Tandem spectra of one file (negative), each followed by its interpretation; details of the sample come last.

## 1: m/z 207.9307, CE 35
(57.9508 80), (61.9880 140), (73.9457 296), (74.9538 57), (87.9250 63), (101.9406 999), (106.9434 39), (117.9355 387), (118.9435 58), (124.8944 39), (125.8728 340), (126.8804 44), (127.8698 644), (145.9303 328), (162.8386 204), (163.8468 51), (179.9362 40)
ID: Reads as inorganic or metal-containing ion. Estimated probability 0.80. RT = 367 s

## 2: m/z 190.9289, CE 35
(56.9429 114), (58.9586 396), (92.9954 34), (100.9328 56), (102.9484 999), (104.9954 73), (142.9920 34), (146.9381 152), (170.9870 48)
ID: Reads as inorganic or metal-containing ion. Estimated probability 0.80. RT = 367 s

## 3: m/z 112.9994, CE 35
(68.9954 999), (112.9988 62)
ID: The ion is C3HN2O3-. Some main peaks are unassigned, so the spectrum may be mixed. The spectrum may be mixed. RT = 368 s

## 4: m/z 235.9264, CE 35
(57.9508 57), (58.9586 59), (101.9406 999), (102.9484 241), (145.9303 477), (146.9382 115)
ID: Reads as inorganic or metal-containing ion. Estimated probability 0.80. RT = 368 s

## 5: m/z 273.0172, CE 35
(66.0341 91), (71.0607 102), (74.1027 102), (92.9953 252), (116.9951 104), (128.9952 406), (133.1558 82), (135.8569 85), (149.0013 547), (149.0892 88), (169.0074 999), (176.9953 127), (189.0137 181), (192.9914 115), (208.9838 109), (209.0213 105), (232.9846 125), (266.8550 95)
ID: No annotation. RT = 368 s

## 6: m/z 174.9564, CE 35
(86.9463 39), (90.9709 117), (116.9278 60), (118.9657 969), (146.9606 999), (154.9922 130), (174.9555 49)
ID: Likely calcium adduct ion: CaC3H3O6-. Estimated probability 0.89. RT = 369 s

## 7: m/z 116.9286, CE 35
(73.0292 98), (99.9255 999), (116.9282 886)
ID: Reads as inorganic or metal-containing ion. A better scan would help confirm this. Estimated probability 0.78. RT = 369 s

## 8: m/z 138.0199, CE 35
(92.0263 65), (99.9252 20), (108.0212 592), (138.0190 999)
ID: [M-H]- of C6H5NO3; best candidate, uncertain: 4-Nitrophenol, O=[N+]([O-])c1ccc(O)cc1. RT = 369 s

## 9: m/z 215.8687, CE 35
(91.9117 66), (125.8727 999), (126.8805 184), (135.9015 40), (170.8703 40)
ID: Reads as inorganic or metal-containing ion. Estimated probability 0.80. RT = 369 s

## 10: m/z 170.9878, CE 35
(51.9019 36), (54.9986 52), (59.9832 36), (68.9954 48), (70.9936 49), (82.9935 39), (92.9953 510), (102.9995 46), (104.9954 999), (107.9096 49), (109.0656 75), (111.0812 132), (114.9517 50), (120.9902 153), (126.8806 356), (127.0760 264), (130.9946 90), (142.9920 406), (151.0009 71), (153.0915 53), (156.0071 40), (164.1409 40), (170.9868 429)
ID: Mass differences fit CO to 142.9920. Peaks explained: 142.9920 C4F5-, 120.9902 C4F3O-, 104.9954 C4F3-, 92.9953 C3F3-. Tentative composition C5F5O-. Estimated probability 0.82. RT = 370 s.
Candidates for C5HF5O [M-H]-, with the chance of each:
  0.07 3,4,4,5,5-pentafluorocyclopent-2-en-1-one, O=C1C=C(F)C(F)(F)C1(F)F
  0.04 2,3,4,5,6-pentafluoro-2H-pyran, FC1=C(F)C(F)=C(F)C(F)O1
  0.04 O=C1C(F)=CC(F)(F)C1(F)F (in silico)
  0.85 other

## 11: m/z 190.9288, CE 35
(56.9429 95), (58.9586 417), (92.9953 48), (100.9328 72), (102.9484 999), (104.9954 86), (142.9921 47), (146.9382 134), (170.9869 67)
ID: Reads as inorganic or metal-containing ion. Estimated probability 0.80. RT = 370 s

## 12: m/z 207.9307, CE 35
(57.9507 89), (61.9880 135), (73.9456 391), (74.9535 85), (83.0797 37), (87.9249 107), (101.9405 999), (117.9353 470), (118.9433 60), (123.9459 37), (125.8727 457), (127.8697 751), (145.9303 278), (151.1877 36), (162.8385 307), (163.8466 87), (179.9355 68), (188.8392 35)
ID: Reads as inorganic or metal-containing ion. Estimated probability 0.80. RT = 370 s

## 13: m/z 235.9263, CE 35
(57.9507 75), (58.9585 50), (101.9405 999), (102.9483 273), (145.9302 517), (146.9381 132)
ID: Reads as inorganic or metal-containing ion. Estimated probability 0.80. RT = 371 s

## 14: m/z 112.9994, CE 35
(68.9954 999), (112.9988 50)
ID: The ion is C3HN2O3-. Some main peaks are unassigned, so the spectrum may be mixed. The spectrum may be mixed. RT = 371 s

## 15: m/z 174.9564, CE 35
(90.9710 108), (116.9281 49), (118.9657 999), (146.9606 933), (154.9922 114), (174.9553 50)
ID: Likely calcium adduct ion: CaC3H3O6-. Estimated probability 0.89. RT = 372 s

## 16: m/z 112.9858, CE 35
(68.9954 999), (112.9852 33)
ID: Mass differences fit CO2 to 68.9954. [M-H]- of C2HF3O2, probably Trifluoroacetic acid, O=C(O)C(F)(F)F. Class: Carboxylic acids and derivatives. A better scan would help confirm this. Estimated probability 0.77. RT = 372 s.
Candidates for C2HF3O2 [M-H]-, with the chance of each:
  0.77 Trifluoroacetic acid, O=C(O)C(F)(F)F
  0.23 other

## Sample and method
Sample origin: Homo sapiens
Acquired on: Thermo Orbitrap Fusion Lumos Tribrid
Clinical group: leukemia
Method: reversed-phase negative mode
Material: pre-infusion CD19 CAR-T cells
This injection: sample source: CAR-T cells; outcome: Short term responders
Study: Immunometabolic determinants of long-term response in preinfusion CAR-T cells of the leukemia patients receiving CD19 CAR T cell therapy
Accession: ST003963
